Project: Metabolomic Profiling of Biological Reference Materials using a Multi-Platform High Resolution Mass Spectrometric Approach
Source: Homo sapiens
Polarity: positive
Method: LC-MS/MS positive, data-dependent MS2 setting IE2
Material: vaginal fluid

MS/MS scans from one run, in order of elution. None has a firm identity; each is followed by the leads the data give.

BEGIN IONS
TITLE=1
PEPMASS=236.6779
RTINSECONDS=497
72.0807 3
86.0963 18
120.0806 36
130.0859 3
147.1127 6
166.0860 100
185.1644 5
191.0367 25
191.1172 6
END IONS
Unknown.

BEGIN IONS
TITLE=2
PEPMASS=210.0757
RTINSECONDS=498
91.0540 4 C7H7+
119.0491 7 C8H7O+ (loss of C2H5NO3)
121.0646 59 C8H9O+ (loss of C2H3NO3)
123.0436 10 C7H7O2+ (loss of C3H5NO2)
136.0756 100 C8H10NO+ (loss of C2H2O3)
147.0436 7 C9H7O2+ (loss of CH5NO2)
164.0257 5
164.0704 98 C9H10NO2+ (loss of CH2O2)
165.0295 4
165.0544 35 C9H9O3+ (loss of CH3NO)
182.0807 8 C9H12NO3+ (loss of CO)
192.0407 3
193.0247 14
210.0737 5 precursor
END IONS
Tentatively N-Formyl-tyrosine, O=CNC(Cc1ccc(O)cc1)C(=O)O (C10H11NO4, [M+H]+).
Possible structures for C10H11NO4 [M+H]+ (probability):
N-Formyl-tyrosine, O=CNC(Cc1ccc(O)cc1)C(=O)O 0.67
[5-(2-formamidoethyl)-2-hydroxyphenyl] formate, O=CNCCc1ccc(O)c(OC=O)c1 0.04
something else 0.29

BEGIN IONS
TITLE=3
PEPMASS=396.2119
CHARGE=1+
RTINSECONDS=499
86.0963 35 C5H12N+
120.0652 5 C4H10NO3+
136.0756 94 C8H10NO+
215.1387 16 C10H19N2O3+
233.1496 9 C10H21N2O4+
249.1593 100 C14H21N2O2+
277.1544 21 C15H21N2O3+
293.1125 3
378.2029 7 C19H28N3O5+ (loss of H2O)
396.2110 4 precursor
END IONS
Tentatively Tyr-Leu-Thr, CC(C)CC(NC(=O)C(N)Cc1ccc(O)cc1)C(=O)NC(C(=O)O)C(C)O or a related isomer (C19H29N3O6, [M+H]+).

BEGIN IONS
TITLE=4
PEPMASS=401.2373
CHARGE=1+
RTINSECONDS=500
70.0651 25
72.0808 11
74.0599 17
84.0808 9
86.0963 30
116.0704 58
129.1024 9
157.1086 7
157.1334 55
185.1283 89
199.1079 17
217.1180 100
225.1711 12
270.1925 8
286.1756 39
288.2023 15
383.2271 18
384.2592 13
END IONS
Candidate ion formulas, none certain: C18H33N4O6+, score 0.43. Neutral losses: H2O to 383.2271. Low-mass fragments fit 157.1334 C8H17N2O+, 157.1086 C6H13N4O+, 129.1024 C6H13N2O+, 116.0704 C5H10NO2+, 86.0963 C5H12N+, 84.0808 C5H10N+, 74.0599 C3H8NO+, 72.0808 C4H10N+, 70.0651 C4H8N+. Often a marker: 86.0963 (leucine or isoleucine immonium), 70.0651 (proline immonium); isomers are possible.

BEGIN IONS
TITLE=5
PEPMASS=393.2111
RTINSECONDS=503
70.0651 4
72.0806 7 C4H10N+
86.0963 50 C5H12N+
110.0710 6 C5H8N3+
120.0805 56 C8H10N+
129.1022 7 C6H13N2O+
133.0606 23 C4H9N2O3+
150.0905 4
210.1116 4 C11H16NO3+
231.1699 4
233.1643 100 C14H21N2O+
246.1440 7 C10H20N3O4+
261.1591 20 C15H21N2O2+
309.1801 37 C16H25N2O4+ (loss of C3H4N2O)
339.1898 7 C17H27N2O5+ (loss of C2H2N2)
357.2007 10
375.2128 6
393.2113 8 precursor
END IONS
Tentatively Leu-Phe-Asn, CC(C)CC(N)C(=O)NC(Cc1ccccc1)C(=O)NC(CC(N)=O)C(=O)O or a related isomer (C19H28N4O5, [M+H]+). Class: Polypeptides.
Possible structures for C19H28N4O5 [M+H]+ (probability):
Leu-Phe-Asn, CC(C)CC(N)C(=O)NC(Cc1ccccc1)C(=O)NC(CC(N)=O)C(=O)O 0.07
Ile-Phe-Asn, CCC(C)C(N)C(=O)NC(Cc1ccccc1)C(=O)NC(CC(N)=O)C(=O)O 0.04
something else 0.89

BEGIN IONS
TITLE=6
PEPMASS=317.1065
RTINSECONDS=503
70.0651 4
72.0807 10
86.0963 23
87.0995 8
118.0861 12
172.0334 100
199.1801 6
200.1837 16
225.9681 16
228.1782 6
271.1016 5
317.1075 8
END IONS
Candidate ion formulas, none certain: C15H17N4O2S+, score 0.09. Low-mass fragments fit 86.0963 C5H12N+, 72.0807 C4H10N+. Often a marker: 86.0963 (leucine or isoleucine immonium); isomers are possible.

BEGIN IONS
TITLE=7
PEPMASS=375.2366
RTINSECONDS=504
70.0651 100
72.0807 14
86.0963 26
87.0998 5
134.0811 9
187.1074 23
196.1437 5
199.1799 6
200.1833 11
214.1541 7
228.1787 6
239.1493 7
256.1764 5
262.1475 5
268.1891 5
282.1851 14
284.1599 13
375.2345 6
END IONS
Low-mass fragments fit 134.0811 C5H12NO3+, 86.0963 C5H12N+, 72.0807 C4H10N+, 70.0651 C4H8N+. Often a marker: 86.0963 (leucine or isoleucine immonium), 70.0651 (proline immonium); isomers are possible.

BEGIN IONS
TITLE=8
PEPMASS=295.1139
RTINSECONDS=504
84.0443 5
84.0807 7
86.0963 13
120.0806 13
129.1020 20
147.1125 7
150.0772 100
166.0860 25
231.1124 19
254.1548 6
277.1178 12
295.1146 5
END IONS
Candidate ion formulas, none certain: C11H15N6O4+, score 0.19. Low-mass fragments fit 150.0772 C6H8N5+, 147.1125 C6H15N2O2+, 129.1020 C6H13N2O+, 86.0963 C5H12N+, 84.0807 C5H10N+, 84.0443 C4H6NO+.

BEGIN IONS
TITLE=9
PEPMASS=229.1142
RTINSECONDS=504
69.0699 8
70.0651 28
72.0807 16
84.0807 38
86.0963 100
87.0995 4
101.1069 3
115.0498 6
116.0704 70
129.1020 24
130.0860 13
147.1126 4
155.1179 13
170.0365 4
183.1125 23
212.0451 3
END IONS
Low-mass fragments fit 130.0860 C6H12NO2+, 129.1020 C6H13N2O+, 116.0704 C5H10NO2+, 86.0963 C5H12N+, 84.0807 C5H10N+, 72.0807 C4H10N+, 70.0651 C4H8N+, 69.0699 C5H9+. Often a marker: 86.0963 (leucine or isoleucine immonium), 84.0807 (lysine or pipecolate immonium), 70.0651 (proline immonium); isomers are possible.

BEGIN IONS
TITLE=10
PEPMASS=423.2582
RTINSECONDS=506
70.0651 15 C4H8N+
83.0602 8 C4H7N2+
84.0442 17 C4H6NO+
120.0806 42 C8H10N+
166.0860 100 C9H12NO2+
183.1490 13 C10H19N2O+
195.0761 18 C9H11N2O3+
211.1438 14 C11H19N2O2+
212.1026 38 C9H14N3O3+
213.0869 19 C9H13N2O4+
213.1226 19 C10H17N2O3+
230.1131 16 C9H16N3O4+
240.0973 36 C10H14N3O4+
241.0813 22 C10H13N2O5+
258.1078 19 C10H16N3O5+
277.1178 13 C14H17N2O4+
310.1752 16 C15H24N3O4+
405.1758 50
END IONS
Ion formula probably C21H35N4O5+. A better scan would help confirm this.
Possible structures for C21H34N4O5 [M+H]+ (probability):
CC(C)CC(N)C(=O)N1CCCC1C(=O)N1CCCC1C(=O)N1CCCC1C(=O)O (in silico) 0.08
CCC(C)C(N)C(=O)N1CCCC1C(=O)N1CCCC1C(=O)N1CCCC1C(=O)O (in silico) 0.06
something else 0.86

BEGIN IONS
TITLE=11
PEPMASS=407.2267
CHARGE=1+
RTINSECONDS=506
70.0652 8 C4H8N+
72.0807 6 C4H10N+
84.0443 5 C4H6NO+
84.0808 4
86.0963 55 C5H12N+
101.0709 6 C4H9N2O+
120.0806 37 C8H10N+
129.1019 4
130.0497 34 C5H8NO3+
147.0762 100 C5H11N2O3+
147.1127 4
233.1644 60 C14H21N2O+
260.1603 11 C11H22N3O4+
261.1594 9 C15H21N2O2+
END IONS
Tentatively Leu-Phe-Gln, CC(C)CC(N)C(=O)NC(Cc1ccccc1)C(=O)NC(CCC(N)=O)C(=O)O or a related isomer (C20H30N4O5, [M+H]+). Class: Polypeptides.
Possible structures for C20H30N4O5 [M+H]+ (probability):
Leu-Phe-Gln, CC(C)CC(N)C(=O)NC(Cc1ccccc1)C(=O)NC(CCC(N)=O)C(=O)O 0.21
Ile-Phe-Gln, CCC(C)C(N)C(=O)NC(Cc1ccccc1)C(=O)NC(CCC(N)=O)C(=O)O 0.18
something else 0.61

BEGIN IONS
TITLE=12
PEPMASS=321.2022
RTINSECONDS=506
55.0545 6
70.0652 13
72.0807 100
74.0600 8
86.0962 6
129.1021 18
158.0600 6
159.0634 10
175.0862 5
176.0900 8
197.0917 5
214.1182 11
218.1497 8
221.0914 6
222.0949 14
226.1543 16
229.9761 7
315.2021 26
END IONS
Low-mass fragments fit 129.1021 C6H13N2O+, 86.0962 C5H12N+, 74.0600 C3H8NO+, 72.0807 C4H10N+, 70.0652 C4H8N+, 55.0545 C4H7+.

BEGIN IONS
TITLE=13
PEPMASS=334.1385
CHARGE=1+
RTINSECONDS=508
70.0651 36 C4H8N+
72.0807 15 C4H10N+
84.0442 7 C4H6NO+
86.0963 16 C5H12N+
116.0704 57 C5H10NO2+
120.0805 6 C8H10N+
125.0707 14 C6H9N2O+
146.0597 12 C9H8NO+
158.0598 7 C10H8NO+
163.0862 7 C9H11N2O+
171.0761 79 C7H11N2O3+
174.0547 100 C10H8NO2+
191.0816 11 C10H11N2O2+
202.0496 76 C11H8NO3+
271.1068 11 C15H15N2O3+ (loss of CH5NO2)
289.1187 10 C15H17N2O4+ (loss of CH3NO)
317.1128 20 C16H17N2O5+ (loss of NH3)
334.1393 17 precursor
END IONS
Likely NC(CC(=O)c1ccccc1NC=O)C(=O)N1CCCC1C(=O)O or a close isomer (C16H19N3O5, [M+H]+). Class: Carboxylic acids and derivatives.
Possible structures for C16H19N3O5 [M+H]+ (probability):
NC(CC(=O)c1ccccc1NC=O)C(=O)N1CCCC1C(=O)O 0.79
something else 0.21

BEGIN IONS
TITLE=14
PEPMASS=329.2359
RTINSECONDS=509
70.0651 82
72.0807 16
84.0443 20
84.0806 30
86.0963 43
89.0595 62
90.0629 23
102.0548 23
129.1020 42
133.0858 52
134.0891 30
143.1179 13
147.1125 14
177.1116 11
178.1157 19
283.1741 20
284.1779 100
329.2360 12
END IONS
Neutral losses: C2H7N to 284.1779. Low-mass fragments fit 143.1179 C7H15N2O+, 129.1020 C6H13N2O+, 102.0548 C4H8NO2+, 89.0595 C4H9O2+, 86.0963 C5H12N+, 84.0806 C5H10N+, 84.0443 C4H6NO+, 72.0807 C4H10N+, 70.0651 C4H8N+. Often a marker: 89.0595 (polyethylene glycol unit), 86.0963 (leucine or isoleucine immonium), 84.0806 (lysine or pipecolate immonium); isomers are possible.

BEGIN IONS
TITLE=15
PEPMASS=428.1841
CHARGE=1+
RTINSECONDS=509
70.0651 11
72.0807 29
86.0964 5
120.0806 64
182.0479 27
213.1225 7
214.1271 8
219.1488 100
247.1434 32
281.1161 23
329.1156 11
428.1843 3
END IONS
Candidate ion formulas, none certain: C19H30N3O6S+, score 0.25. Low-mass fragments fit 120.0806 C8H10N+, 72.0807 C4H10N+, 70.0651 C4H8N+. Often a marker: 120.0806 (phenylalanine immonium); isomers are possible.
